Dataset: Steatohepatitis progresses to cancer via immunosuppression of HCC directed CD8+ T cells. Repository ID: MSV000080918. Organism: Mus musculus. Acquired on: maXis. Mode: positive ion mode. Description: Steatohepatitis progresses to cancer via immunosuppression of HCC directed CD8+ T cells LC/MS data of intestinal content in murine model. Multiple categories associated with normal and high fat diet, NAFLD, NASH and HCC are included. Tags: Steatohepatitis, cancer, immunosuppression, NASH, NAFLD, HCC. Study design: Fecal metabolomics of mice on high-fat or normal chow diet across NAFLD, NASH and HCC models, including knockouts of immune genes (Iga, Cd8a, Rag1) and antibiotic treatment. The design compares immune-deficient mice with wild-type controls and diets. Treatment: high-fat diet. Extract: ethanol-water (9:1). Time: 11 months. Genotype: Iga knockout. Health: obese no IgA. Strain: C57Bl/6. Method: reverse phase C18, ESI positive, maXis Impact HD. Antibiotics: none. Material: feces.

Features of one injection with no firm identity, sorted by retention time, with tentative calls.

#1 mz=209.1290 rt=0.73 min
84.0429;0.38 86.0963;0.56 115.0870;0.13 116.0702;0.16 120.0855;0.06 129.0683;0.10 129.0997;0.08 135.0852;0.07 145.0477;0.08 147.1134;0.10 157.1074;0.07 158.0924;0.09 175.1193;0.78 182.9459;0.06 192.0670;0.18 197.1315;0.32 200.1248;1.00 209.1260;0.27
Ion formula probably C11H17N2O2+. This ion alone may not settle the call. Some main peaks are unassigned, so the spectrum may be mixed.

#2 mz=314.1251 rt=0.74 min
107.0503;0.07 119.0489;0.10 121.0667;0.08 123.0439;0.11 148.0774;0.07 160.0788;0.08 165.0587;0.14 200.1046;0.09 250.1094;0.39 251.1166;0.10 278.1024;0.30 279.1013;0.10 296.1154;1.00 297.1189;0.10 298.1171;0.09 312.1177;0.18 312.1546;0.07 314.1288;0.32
Likely formula C14H19NO7 ([M+H]+, ion C14H20NO7+).

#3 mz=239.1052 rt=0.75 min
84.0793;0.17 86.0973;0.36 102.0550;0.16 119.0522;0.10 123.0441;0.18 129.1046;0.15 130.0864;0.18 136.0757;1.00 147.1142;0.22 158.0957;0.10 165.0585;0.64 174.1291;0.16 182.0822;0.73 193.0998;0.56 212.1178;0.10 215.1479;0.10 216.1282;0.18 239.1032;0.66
[M+H]+ of C11H14N2O4; a weak lead is Gly-Tyr, NCC(=O)NC(Cc1ccc(O)cc1)C(=O)O or something close to it. Likely class: Carboxylic acids and derivatives.
Peak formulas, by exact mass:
  m/z 239.1032 precursor
  m/z 182.0822 C9H12NO3+ (C2H3NO lost)
  m/z 136.0757 C8H10NO+
  m/z 130.0864 C6H12NO2+
  m/z 123.0441 C7H7O2+
  m/z 102.0550 C4H8NO2+
  m/z 86.0973 C5H12N+
Chance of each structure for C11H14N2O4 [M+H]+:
  Gly-Tyr, NCC(=O)NC(Cc1ccc(O)cc1)C(=O)O: 0.56
  none of these: 0.44

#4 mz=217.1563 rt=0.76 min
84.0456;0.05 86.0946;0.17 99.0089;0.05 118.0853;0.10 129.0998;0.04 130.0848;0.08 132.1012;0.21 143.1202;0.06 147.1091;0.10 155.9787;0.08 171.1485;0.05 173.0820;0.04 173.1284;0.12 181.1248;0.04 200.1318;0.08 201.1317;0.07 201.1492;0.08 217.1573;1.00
Fragments with one fitting formula: 84.0456 C4H6NO+. Commonly read as 84.0456 (glutamate or glutamine fragment), though other structures fit.

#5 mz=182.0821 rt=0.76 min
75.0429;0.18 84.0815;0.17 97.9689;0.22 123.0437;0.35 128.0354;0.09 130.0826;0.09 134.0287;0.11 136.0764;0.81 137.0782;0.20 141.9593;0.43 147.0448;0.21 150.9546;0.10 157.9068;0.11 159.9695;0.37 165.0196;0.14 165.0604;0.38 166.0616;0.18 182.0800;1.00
The ion is C9H12NO3+. Possibly formed in the source.

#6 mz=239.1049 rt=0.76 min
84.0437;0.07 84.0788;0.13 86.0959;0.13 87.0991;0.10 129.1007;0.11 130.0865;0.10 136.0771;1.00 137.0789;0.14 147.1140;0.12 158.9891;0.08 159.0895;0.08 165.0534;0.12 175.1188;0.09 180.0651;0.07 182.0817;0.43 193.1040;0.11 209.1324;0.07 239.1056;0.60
Fragments with one fitting formula: 86.0959 C5H12N+.

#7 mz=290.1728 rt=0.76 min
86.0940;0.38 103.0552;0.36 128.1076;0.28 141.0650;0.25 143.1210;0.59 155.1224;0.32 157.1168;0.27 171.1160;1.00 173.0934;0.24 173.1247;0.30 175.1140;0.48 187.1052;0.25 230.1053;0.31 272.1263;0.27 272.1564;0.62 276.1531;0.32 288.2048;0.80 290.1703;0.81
Ion formula probably C12H24N3O5+. This scan alone may not settle the call. Some main peaks are unassigned, so the spectrum may be mixed.

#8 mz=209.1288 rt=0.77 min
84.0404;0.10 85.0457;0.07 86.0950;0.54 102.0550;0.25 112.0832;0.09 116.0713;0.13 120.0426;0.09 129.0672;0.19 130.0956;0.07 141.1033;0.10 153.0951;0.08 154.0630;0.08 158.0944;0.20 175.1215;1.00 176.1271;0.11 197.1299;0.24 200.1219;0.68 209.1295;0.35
Fragments with one fitting formula: 141.1033 C7H13N2O+, 116.0713 C5H10NO2+, 102.0550 C4H8NO2+.

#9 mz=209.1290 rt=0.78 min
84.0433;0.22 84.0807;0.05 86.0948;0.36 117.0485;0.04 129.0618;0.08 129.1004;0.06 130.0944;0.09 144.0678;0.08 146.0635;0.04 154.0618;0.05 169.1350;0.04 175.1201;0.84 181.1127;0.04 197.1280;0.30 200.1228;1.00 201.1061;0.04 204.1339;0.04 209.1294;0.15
Ion formula probably C11H17N2O2+. This spectrum alone may not be enough to confirm it. Some main peaks are unassigned, so the spectrum may be mixed.

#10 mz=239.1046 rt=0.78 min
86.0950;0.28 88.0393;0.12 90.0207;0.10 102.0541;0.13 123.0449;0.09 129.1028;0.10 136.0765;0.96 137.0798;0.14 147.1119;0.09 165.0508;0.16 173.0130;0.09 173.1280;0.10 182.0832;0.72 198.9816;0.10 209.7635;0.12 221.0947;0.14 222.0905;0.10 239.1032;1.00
[M+H]+ of C11H14N2O4; a weak lead is Gly-Tyr, NCC(=O)NC(Cc1ccc(O)cc1)C(=O)O or something close to it.

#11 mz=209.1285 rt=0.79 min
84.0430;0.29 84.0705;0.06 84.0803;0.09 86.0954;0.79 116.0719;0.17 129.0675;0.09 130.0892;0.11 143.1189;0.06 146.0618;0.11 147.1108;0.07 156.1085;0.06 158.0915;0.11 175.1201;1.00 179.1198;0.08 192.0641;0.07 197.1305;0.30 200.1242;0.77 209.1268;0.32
Fragments with one fitting formula: 143.1189 C7H15N2O+, 86.0954 C5H12N+, 84.0803 C5H10N+. Commonly read as 86.0954 (leucine or isoleucine immonium), though other structures fit.

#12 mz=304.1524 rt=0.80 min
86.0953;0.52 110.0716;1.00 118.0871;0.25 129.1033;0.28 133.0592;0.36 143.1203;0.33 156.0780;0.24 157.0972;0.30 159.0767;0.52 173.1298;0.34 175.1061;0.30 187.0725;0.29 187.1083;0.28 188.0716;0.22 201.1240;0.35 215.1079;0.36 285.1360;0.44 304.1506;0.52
Likely formula C12H21N3O6 ([M+H]+, ion C12H22N3O6+). This scan alone may not settle the call.
Peak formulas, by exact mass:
  m/z 304.1506 precursor
  m/z 201.1240 C9H17N2O3+
  m/z 188.0716 C11H10NO2+
  m/z 187.1083 C8H15N2O3+
  m/z 187.0725 C7H11N2O4+
  m/z 173.1298 C8H17N2O2+
  m/z 159.0767 C6H11N2O3+
  m/z 157.0972 C7H13N2O2+
  m/z 129.1033 C6H13N2O+
  m/z 118.0871 C5H12NO2+
  m/z 110.0716 C5H8N3+
  m/z 86.0953 C5H12N+

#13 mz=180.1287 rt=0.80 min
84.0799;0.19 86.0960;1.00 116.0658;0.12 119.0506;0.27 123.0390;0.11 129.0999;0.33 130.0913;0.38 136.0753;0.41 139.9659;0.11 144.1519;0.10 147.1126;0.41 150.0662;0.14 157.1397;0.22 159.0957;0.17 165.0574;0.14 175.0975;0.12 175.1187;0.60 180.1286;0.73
Unknown.

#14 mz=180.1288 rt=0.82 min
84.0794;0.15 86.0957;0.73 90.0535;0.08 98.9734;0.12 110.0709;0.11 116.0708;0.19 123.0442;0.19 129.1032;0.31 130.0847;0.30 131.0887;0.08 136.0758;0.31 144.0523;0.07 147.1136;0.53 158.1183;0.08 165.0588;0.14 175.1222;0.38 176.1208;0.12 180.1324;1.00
Unknown.

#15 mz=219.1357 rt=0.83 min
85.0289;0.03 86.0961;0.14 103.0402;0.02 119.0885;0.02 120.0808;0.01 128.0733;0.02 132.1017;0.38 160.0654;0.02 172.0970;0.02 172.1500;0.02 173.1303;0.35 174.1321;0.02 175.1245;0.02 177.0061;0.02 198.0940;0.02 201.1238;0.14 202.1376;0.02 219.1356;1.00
Likely formula C9H18N2O4 ([M+H]+, ion C9H19N2O4+). This scan alone may not settle the call.
Peak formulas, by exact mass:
  m/z 219.1356 precursor
  m/z 201.1238 C9H17N2O3+ (H2O lost)
  m/z 172.0970 C8H14NO3+ (CH5NO lost)
  m/z 132.1017 C6H14NO2+ (C3H5NO2 lost)
  m/z 103.0402 C4H7O3+
  m/z 86.0961 C5H12N+
  m/z 85.0289 C4H5O2+
Chance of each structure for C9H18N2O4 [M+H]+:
  Serylleucine, CC(C)CC(NC(=O)C(N)CO)C(=O)O: 0.19
  CC(C)CC(NC(=O)C(O)CN)C(=O)O: 0.18
  none of these: 0.63

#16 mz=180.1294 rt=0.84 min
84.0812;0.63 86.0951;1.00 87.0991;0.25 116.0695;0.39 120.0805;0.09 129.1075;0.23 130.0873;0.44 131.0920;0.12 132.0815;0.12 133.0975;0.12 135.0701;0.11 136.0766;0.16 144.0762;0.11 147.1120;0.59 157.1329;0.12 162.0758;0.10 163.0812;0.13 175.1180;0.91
Precursor loses C2H7N to 135.0701.

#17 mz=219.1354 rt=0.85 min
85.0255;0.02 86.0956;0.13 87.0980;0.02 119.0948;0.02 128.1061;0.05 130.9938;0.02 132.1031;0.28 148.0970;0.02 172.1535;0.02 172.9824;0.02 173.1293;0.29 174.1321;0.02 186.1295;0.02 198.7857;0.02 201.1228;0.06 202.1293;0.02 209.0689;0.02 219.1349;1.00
[M+H]+ of C9H18N2O4; a weak lead is Serylleucine, CC(C)CC(NC(=O)C(N)CO)C(=O)O or something close to it.
Peak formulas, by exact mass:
  m/z 219.1349 precursor
  m/z 201.1228 C9H17N2O3+ (H2O lost)
  m/z 173.1293 C8H17N2O2+ (CH2O2 lost)
  m/z 148.0970 C6H14NO3+ (C3H5NO lost)
  m/z 132.1031 C6H14NO2+ (C3H5NO2 lost)
  m/z 128.1061 C7H14NO+ (C2H5NO3 lost)
  m/z 86.0956 C5H12N+
Chance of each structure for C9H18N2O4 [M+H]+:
  Serylleucine, CC(C)CC(NC(=O)C(N)CO)C(=O)O: 0.66
  Ser-Ile, CCC(C)C(NC(=O)C(N)CO)C(=O)O: 0.05
  none of these: 0.29

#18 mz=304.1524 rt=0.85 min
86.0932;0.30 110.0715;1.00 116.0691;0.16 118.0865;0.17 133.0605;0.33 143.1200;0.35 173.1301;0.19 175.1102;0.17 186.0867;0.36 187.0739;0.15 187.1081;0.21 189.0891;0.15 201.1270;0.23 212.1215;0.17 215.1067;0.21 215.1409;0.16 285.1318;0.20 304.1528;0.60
Ion formula probably C12H22N3O6+. This scan alone may not settle the call.
Peak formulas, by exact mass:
  m/z 304.1528 precursor
  m/z 285.1318 C12H19N3O5+•
  m/z 215.1067 C12H13N3O+•
  m/z 189.0891 C10H11N3O+•
  m/z 187.1081 C8H15N2O3+
  m/z 187.0739 C10H9N3O+•
  m/z 186.0867 C7H12N3O3+
  m/z 175.1102 C10H13N3+•
  m/z 133.0605 C4H9N2O3+
  m/z 118.0865 C5H12NO2+
  m/z 110.0715 C5H8N3+

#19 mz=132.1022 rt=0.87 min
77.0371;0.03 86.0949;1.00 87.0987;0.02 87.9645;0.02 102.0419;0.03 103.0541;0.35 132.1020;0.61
Ion formula probably C6H14NO2+. This scan alone may not settle the call.

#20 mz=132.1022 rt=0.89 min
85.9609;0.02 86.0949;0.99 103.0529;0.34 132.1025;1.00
Ion formula probably C6H14NO2+. This scan alone may not settle the call.

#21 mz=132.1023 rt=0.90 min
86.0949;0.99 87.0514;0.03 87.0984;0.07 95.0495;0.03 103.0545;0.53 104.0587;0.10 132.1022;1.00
The ion is C6H14NO2+. This scan alone may not settle the call.

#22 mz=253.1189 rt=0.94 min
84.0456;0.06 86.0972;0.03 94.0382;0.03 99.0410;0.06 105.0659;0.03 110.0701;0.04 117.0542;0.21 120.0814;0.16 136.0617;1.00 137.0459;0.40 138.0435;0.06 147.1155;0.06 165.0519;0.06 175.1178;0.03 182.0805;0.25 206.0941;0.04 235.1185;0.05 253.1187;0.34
Ion formula probably C12H17N2O4+. This scan alone may not settle the call.
Peak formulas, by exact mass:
  m/z 253.1187 precursor
  m/z 182.0805 C9H12NO3+ (C3H5NO lost)
  m/z 136.0617 C4H10NO4+
  m/z 120.0814 C8H10N+
  m/z 117.0542 C5H9O3+
  m/z 84.0456 C4H6NO+

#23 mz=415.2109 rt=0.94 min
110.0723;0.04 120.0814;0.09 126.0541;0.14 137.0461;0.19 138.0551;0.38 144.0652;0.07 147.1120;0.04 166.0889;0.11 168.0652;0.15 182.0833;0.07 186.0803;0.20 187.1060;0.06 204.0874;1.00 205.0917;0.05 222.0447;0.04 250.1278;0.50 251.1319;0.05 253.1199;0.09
Fragments with one fitting formula: 144.0652 C6H10NO3+, 120.0814 C8H10N+.

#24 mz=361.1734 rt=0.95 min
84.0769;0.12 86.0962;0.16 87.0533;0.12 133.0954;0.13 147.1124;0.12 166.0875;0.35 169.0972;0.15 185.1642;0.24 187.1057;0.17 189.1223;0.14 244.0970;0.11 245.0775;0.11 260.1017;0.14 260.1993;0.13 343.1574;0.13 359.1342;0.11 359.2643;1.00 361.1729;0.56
Ion formula probably C14H25N4O7+. This scan alone may not settle the call.

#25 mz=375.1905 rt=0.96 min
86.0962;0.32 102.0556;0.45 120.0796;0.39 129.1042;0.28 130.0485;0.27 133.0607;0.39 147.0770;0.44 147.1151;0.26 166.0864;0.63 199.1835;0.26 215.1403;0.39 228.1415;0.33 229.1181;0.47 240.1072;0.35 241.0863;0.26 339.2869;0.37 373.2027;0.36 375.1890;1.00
Ion formula probably C15H27N4O7+. This scan alone may not settle the call.
Peak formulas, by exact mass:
  m/z 375.1890 precursor
  m/z 241.0863 C13H11N3O2+•
  m/z 240.1072 C8H18NO7+
  m/z 229.1181 C10H17N2O4+
  m/z 215.1403 C10H19N2O3+
  m/z 166.0864 C9H12NO2+
  m/z 147.0770 C5H11N2O3+
  m/z 133.0607 C4H9N2O3+
  m/z 102.0556 C4H8NO2+
  m/z 86.0962 C5H12N+
